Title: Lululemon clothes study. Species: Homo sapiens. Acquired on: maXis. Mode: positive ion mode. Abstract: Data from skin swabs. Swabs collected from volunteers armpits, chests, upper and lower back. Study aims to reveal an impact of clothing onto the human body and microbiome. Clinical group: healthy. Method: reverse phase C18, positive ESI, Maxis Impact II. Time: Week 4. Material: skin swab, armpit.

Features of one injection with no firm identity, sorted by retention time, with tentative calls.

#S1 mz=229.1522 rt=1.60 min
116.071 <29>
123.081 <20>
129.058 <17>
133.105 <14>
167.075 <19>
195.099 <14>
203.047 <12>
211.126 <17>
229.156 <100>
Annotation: Best ion formula, uncertain: C11H21N2O3+. A better scan would help confirm this.

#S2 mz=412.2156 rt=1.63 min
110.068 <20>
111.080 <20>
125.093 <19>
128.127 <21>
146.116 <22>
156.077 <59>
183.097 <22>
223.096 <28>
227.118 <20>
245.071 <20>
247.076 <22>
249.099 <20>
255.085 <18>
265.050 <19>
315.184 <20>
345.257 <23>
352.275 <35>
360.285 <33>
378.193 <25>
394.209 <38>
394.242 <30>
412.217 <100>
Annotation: Mass differences fit H2O to 394.209. No confident formula. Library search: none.

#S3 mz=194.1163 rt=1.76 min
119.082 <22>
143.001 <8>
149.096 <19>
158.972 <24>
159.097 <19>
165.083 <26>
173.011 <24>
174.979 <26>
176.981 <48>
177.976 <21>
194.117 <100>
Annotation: Best ion formula, uncertain: C11H16NO2+. A better scan would help confirm this. Much of the strong signal is not assigned to this ion.

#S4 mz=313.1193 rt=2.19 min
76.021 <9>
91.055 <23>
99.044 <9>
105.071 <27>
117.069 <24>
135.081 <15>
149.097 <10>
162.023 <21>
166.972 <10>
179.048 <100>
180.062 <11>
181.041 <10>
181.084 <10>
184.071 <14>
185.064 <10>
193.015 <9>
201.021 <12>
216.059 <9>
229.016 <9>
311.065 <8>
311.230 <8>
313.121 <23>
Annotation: C14H21N2O4S+; most likely C14H20N2O4S as [M+H]+. No structure assigned. Likely class: Carboxylic acids and derivatives. A better scan would help confirm this.
Assigned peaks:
- 313.121 C14H21N2O4S+ precursor
- 201.021 C8H9O4S+
- 185.064 C9H13O2S+
- 181.084 C10H13O3+
- 162.023 C5H8NO3S+
- 149.097 C10H13O+
- 135.081 C9H11O+
- 117.069 C9H9+
- 105.071 C8H9+
- 99.044 C5H7O2+
- 91.055 C7H7+
- 76.021 C2H6NS+

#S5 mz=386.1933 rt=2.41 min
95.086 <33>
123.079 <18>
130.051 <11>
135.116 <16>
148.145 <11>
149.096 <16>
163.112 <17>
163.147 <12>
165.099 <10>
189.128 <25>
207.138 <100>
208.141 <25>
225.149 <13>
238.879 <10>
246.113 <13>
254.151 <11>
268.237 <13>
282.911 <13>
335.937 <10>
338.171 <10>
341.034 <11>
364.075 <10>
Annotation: Mass differences fit C5H8O4 to 254.151. Low-mass fragments fit 148.145 C6H18N3O+, 95.086 C7H11+. No confident formula. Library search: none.

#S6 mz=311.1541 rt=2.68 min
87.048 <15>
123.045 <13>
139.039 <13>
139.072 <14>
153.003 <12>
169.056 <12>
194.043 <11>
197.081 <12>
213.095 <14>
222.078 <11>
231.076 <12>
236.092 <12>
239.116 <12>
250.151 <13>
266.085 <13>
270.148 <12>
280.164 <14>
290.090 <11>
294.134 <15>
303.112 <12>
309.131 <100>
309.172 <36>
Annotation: Best ion formula, uncertain: C13H24N2NaO5+. Another ion of the same compound would help confirm this.

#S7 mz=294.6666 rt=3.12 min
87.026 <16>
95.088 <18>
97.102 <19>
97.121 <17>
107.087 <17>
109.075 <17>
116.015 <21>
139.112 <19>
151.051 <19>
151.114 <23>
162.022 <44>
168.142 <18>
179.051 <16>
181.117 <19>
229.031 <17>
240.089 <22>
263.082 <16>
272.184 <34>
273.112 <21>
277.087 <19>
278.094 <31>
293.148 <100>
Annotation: No confident formula. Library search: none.

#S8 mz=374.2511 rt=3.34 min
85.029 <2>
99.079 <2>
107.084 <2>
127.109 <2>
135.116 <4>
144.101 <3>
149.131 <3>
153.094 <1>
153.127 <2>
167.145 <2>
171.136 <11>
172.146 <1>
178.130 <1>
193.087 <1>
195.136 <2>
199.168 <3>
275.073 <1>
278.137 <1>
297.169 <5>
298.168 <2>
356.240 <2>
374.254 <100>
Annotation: Mass differences fit H2O to 356.240. Low-mass fragments fit 167.145 C11H19O+. No confident formula. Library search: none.
